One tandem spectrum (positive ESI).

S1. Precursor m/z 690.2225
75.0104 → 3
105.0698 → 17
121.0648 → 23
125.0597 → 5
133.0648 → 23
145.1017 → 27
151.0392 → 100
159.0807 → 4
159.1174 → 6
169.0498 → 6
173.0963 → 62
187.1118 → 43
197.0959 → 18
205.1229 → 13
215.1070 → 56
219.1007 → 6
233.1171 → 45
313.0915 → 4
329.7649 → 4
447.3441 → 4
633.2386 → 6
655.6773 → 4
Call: Small ions: 169.0498 C8H9O4+, 159.1174 C12H15+, 145.1017 C11H13+, 121.0648 C8H9O+, 105.0698 C8H9+. Tentative formulas, best first: C29H40NO18+ (90% of fragment height). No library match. Observed at 3.1 min.

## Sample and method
Organism: Cucumis melo (melon)
Instrument: Q Exactive
Material: leaves
Treatment: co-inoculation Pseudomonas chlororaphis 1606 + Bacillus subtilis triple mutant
Time: 5 days
Project: bacterized leaves
Keywords: Leaves changes after bacterization
